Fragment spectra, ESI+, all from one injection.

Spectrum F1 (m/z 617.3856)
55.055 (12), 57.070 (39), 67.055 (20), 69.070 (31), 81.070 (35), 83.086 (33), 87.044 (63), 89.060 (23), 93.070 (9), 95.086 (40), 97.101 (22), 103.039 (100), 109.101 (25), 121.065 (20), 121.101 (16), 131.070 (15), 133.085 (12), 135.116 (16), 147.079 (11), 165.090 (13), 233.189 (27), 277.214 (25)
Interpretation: C32H57O11+; most likely C32H56O11 as [M+H]+. No structure assigned. RT = 1217 s.
Possible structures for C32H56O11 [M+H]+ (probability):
CCCCCCCCc1ccccc1OCCOCCOCCOCCOCCOCCOCCOCCOCC(=O)O, p=0.17
CC(C)(C)CC(C)(C)c1ccc(OCCOCCOCCOCCOCCOCCOCCOCCOCC(=O)O)cc1 (in silico), p=0.15
CCCCCCCCc1ccc(OCCOCCOCCOCCOCCOCCOCCOCCOCC(=O)O)cc1, p=0.10
something else, p=0.58

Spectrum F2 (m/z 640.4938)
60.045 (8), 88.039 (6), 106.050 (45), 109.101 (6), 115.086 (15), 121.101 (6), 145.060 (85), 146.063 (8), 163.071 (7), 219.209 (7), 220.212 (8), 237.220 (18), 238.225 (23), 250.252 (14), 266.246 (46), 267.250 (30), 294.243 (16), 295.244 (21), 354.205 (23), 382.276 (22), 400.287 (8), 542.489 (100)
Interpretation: Ion formula probably C36H67N2O7+. What was isolated is the M+1 isotope of that ion. RT = 1235 s

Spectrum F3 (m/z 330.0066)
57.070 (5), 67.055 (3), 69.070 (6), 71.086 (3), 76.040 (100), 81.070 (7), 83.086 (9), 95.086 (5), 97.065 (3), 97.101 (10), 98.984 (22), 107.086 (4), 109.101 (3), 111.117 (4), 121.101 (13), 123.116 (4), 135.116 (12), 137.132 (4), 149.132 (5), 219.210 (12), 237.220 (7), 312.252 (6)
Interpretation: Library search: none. No formula scored well. Fragments with one fitting formula: 121.101 C9H13+, 97.101 C7H13+, 83.086 C6H11+, 81.070 C6H9+, 76.040 C2H6NO2+, 69.070 C5H9+. RT = 1251 s

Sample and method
Sample origin: Aquimarina amphilecti
Instrument: Q Exactive Plus
Preparation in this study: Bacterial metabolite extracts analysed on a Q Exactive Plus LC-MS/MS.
Setting: Wadden Sea isolate
Material: bacterial metabolite extract
Project: microbeMASST submission MPI Bremen
